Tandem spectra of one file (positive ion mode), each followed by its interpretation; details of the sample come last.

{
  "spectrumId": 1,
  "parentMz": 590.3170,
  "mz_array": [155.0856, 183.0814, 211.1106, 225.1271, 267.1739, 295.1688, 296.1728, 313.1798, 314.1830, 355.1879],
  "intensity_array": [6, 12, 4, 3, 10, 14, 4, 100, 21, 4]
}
Formula candidates: C28H48NO12+, score 0.40. RT = 7.6 min

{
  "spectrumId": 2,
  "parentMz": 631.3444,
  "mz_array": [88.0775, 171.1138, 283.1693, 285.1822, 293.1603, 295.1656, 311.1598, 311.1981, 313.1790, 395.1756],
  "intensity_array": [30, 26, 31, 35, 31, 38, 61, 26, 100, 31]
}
Unknown. RT = 7.6 min

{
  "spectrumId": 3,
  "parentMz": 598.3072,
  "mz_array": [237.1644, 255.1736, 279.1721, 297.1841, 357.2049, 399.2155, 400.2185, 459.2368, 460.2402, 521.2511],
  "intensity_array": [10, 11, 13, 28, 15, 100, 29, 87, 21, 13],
  "annotation": ["C18H21+", "C18H23O+", "C20H23O+", "C20H25O2+", "C22H29O4+", "C24H31O5+", "", "C26H35O7+", "", "C31H37O7+ loss of C2H7NO2"]
}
Ion C33H44NO9+, likely [M+NH4]+ of C33H40O9; structure open. This scan alone may not settle the call. Confidence 0.74. RT = 7.7 min

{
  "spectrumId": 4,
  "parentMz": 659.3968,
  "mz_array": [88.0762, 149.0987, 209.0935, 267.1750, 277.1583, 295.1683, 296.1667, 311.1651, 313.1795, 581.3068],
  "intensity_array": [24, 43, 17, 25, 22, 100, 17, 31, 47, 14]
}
Fragments with one fitting formula: 88.0762 C4H10NO+. RT = 7.7 min

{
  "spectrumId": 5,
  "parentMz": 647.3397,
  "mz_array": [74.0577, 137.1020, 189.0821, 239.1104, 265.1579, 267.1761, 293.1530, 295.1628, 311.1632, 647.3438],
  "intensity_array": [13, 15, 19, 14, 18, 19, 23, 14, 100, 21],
  "annotation": ["", "", "", "C9H19O7+", "C19H21O+", "C19H23O+", "C20H21O2+", "", "", ""]
}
Best ion formula, uncertain: C37H47N2O8+. This ion alone may not settle the call. Confidence 0.82. RT = 7.7 min

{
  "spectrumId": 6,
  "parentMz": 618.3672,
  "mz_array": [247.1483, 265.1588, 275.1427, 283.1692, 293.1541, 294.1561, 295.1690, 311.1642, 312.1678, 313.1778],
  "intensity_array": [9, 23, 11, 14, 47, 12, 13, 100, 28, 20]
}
Formula candidates: C34H52NO9+, score 0.08. RT = 7.9 min

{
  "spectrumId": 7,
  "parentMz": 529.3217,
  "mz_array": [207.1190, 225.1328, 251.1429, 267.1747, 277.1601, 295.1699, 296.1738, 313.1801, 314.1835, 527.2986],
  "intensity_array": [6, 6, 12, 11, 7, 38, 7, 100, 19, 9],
  "annotation": ["", "C9H21O6+", "C18H19O+", "C19H23O+", "C20H21O+", "", "", "", "", ""]
}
Best ion formula, uncertain: C31H45O7+. This ion alone may not settle the call. Confidence 0.67. RT = 8.0 min

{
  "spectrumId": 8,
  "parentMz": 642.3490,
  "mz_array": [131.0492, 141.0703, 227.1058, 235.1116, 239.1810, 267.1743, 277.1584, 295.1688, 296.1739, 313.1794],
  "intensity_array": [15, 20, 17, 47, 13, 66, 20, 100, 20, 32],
  "annotation": ["C9H7O+", "C11H9+", "C15H15O2+", "C17H15O+", "C18H23+", "C19H23O+", "C20H21O+", "", "", ""]
}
Ion C39H48NO7+, likely [M+NH4]+ of C39H44O7; structure open. Confidence 0.77. RT = 8.4 min

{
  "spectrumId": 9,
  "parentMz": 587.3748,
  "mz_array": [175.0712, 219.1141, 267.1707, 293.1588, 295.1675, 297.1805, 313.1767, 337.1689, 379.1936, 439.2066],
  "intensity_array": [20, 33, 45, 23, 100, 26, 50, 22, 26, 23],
  "annotation": ["C6H11N2O4+", "", "", "C13H25O7+", "", "C15H25N2O4+", "", "", "", ""]
}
Best ion formula, uncertain: C33H51N2O7+. This ion alone may not settle the call. Confidence 0.60. RT = 8.4 min

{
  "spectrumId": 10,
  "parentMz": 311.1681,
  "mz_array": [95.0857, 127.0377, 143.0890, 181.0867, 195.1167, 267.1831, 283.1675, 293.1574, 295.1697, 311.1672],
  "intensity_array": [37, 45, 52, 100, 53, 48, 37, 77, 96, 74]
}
Losses from the precursor: H2O to 293.1574. Formula candidates: C17H27O3S+, score 0.33. RT = 9.0 min

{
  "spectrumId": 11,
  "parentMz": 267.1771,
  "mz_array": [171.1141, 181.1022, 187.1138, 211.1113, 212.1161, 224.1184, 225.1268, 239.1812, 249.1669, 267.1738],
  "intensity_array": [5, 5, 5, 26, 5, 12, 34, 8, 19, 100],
  "annotation": ["", "C14H13+ loss of C5H10O", "", "C15H15O+ loss of C4H8", "", "", "C16H17O+ loss of C3H6", "C18H23+ loss of CO", "", "C19H23O+ precursor"]
}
Best ion formula, uncertain: C19H23O+. Confidence 0.80. RT = 9.2 min

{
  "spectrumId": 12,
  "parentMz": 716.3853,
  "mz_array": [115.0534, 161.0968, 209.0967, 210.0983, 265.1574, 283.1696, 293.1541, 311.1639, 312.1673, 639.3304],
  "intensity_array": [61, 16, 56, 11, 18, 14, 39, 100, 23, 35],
  "annotation": ["C9H7+", "C11H13O+", "C15H13O+", "", "C19H21O+", "C19H23O2+", "C20H21O2+", "C20H23O3+", "", "C40H47O7+ loss of C2H7NO2"]
}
Ion C42H54NO9+, likely [M+NH4]+ of C42H50O9; structure open. Confidence 0.78. RT = 10.4 min

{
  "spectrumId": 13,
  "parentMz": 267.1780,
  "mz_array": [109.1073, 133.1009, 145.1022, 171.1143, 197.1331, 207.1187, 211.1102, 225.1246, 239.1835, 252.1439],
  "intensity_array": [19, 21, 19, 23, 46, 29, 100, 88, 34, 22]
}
Losses from the precursor: CO to 239.1835. RT = 10.6 min

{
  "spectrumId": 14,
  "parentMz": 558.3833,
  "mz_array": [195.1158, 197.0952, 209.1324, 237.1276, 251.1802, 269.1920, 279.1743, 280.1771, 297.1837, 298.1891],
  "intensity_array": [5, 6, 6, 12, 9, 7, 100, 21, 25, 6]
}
Formula candidates: C33H52NO6+, score 0.12. RT = 11.0 min

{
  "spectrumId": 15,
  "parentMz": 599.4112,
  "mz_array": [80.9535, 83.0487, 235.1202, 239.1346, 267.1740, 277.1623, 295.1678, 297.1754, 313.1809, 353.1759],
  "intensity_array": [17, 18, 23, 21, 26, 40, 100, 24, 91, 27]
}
No confident match or formula. RT = 11.0 min

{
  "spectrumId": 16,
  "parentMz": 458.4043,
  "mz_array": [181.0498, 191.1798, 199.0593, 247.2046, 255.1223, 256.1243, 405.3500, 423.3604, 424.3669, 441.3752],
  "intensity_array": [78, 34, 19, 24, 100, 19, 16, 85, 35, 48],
  "annotation": ["", "C14H23+", "", "C17H27O+", "", "", "C30H45+ loss of 2 H2O + NH3", "C30H47O+ loss of H2O + NH3", "", "C30H49O2+ loss of NH3"]
}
Ion C30H52NO2+, likely [M+NH4]+ of C30H48O2; structure open. This scan alone may not settle the call. Confidence 0.88. RT = 12.0 min

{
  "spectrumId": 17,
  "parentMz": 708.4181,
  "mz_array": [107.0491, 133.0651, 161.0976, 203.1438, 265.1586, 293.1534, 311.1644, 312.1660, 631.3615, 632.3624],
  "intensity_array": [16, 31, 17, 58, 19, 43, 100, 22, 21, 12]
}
Formula candidates: C34H62NO14+, score 0.10. RT = 12.3 min

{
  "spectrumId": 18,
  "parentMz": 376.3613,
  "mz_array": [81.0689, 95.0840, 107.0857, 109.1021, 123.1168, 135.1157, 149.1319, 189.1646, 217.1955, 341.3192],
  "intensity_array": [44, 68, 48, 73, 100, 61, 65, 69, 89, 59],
  "annotation": ["C6H9+", "C7H11+", "C8H11+", "C8H13+", "C9H15+", "C10H15+", "C11H17+", "C14H21+", "C16H25+", "C25H41+ loss of H2O + NH3"]
}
Ion C25H46NO+, likely [M+NH4]+ of C25H42O; structure open. Likely class: Prenol lipids. Confidence 0.87. RT = 12.6 min

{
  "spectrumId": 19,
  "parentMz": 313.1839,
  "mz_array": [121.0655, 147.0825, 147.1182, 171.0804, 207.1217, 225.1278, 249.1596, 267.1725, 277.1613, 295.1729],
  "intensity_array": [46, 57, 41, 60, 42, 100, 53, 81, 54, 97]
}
Losses from the precursor: 2 H2O to 277.1613. RT = 12.6 min

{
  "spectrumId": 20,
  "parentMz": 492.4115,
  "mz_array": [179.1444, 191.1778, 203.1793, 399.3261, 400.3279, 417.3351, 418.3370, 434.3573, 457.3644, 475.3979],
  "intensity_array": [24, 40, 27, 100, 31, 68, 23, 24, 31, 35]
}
Unassigned. RT = 13.3 min

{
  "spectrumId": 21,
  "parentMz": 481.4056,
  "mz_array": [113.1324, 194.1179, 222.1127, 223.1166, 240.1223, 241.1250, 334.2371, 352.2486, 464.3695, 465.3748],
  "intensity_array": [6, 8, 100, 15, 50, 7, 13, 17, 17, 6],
  "annotation": ["C8H17+", "C11H16NO2+", "C12H16NO3+", "", "C12H18NO4+", "", "", "C20H34NO4+", "C28H50NO4+ loss of NH3", ""]
}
Best ion formula, uncertain: C28H53N2O4+. This scan alone may not settle the call. Confidence 0.64. RT = 13.5 min

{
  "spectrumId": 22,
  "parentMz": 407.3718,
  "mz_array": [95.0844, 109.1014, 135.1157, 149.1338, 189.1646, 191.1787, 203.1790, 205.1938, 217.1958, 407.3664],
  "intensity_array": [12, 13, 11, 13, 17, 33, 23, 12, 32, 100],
  "annotation": ["C7H11+", "C8H13+", "C10H15+", "C11H17+", "C14H21+", "C14H23+", "C15H23+", "C15H25+", "C16H25+", "C30H47+ precursor"]
}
Best ion formula, uncertain: C30H47+. This scan alone may not settle the call. Confidence 0.85. RT = 13.6 min

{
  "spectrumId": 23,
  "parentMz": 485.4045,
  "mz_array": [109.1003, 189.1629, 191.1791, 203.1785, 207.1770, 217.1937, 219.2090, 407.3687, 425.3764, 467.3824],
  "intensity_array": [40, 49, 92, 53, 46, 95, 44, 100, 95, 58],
  "annotation": ["C8H13+", "C14H21+", "C14H23+", "C15H23+", "", "C16H25+", "C16H27+", "C30H47+ loss of C2H6O3", "C30H49O+ loss of C2H4O2", "C32H51O2+ loss of H2O"]
}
Best ion formula, uncertain: C32H53O3+. This ion alone may not settle the call. Confidence 0.71. RT = 13.6 min

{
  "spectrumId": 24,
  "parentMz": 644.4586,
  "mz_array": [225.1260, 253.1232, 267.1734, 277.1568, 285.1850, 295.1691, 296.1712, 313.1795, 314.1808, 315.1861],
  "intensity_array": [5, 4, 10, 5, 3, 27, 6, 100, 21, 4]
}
Formula candidates: C31H66NO12+, score 0.19. RT = 14.8 min

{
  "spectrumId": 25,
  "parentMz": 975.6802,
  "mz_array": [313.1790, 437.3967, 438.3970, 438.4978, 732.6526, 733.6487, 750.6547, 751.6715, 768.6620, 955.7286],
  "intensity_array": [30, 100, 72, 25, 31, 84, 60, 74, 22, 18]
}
No annotation. RT = 15.3 min

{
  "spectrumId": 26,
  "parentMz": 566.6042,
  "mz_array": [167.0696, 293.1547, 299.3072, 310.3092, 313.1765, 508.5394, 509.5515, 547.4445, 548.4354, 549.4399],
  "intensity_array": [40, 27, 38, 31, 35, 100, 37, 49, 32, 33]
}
No annotation. RT = 15.8 min

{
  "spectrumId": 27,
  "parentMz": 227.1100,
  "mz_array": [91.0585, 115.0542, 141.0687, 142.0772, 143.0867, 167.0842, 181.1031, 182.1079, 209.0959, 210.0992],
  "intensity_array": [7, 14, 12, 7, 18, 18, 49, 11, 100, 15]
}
Reads as calcium adduct ion (CaC14H19+). Confidence 0.55. RT = 16.3 min

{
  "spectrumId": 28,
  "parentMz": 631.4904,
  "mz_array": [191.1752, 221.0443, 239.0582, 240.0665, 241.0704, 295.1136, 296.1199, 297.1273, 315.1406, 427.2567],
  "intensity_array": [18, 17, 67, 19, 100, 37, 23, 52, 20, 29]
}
Best ion formula, uncertain: C35H68NO8+. The selected precursor is its M+1 isotope peak. RT = 16.6 min

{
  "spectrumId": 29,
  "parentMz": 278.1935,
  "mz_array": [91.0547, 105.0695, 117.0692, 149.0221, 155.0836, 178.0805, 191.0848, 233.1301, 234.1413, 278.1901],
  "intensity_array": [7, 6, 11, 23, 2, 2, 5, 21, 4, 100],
  "annotation": ["C7H7+", "C8H9+", "C9H9+", "", "C12H11+", "", "C15H11+ loss of C5H13N", "C18H17+ loss of C2H7N", "", "C20H24N+ precursor"]
}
Ion formula C20H24N+; adduct and structure open. Likely class: Dibenzocycloheptenes. Confidence 1.00. RT = 16.7 min

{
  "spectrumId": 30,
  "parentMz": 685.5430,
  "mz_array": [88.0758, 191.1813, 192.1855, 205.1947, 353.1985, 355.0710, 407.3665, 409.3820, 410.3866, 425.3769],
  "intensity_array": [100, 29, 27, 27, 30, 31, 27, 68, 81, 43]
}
Fragments with one fitting formula: 88.0758 C4H10NO+. RT = 16.9 min

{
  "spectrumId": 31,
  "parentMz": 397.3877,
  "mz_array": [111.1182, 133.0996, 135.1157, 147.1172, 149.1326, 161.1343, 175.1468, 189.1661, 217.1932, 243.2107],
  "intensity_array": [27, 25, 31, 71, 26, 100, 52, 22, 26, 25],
  "annotation": ["C8H15+", "C10H13+", "C10H15+", "C11H15+", "C11H17+", "", "C13H19+", "", "C16H25+", "C18H27+"]
}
Ion formula C29H49+; adduct and structure open. Likely class: Steroids and steroid derivatives. This scan alone may not settle the call. Confidence 0.91. RT = 17.1 min

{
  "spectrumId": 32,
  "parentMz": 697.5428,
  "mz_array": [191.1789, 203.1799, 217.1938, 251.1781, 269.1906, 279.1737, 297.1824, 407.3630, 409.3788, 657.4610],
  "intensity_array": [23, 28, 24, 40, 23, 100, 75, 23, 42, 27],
  "annotation": ["C14H23+", "C15H23+", "C16H25+", "C19H23+", "C19H25O+", "C20H23O+", "", "C25H47N2O2+", "C25H49N2O2+", ""]
}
Best ion formula, uncertain: C39H73N2O8+. This ion alone may not settle the call. Confidence 0.59. RT = 17.4 min

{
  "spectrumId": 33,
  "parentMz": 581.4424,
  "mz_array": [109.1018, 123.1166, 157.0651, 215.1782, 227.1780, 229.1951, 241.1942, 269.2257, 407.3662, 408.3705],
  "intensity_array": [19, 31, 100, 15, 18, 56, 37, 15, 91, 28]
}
Fragments with one fitting formula: 109.1018 C8H13+. RT = 17.7 min

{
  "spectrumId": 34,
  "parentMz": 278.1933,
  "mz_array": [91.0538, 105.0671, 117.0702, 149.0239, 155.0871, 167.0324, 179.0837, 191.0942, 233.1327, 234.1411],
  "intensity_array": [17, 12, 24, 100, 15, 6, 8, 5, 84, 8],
  "annotation": ["C7H7+", "", "C9H9+", "", "C12H11+", "", "C14H11+ loss of C6H13N", "", "C18H17+ loss of C2H7N", ""]
}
Ion formula C20H24N+; adduct and structure open. Confidence 1.00. RT = 18.3 min

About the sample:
Organism or sample type: Euphorbia abdelkuri
Acquired on: Maxis II q-TOF
Preparation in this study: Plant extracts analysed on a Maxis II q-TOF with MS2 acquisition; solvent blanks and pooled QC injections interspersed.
Project: Various plant parts
MassIVE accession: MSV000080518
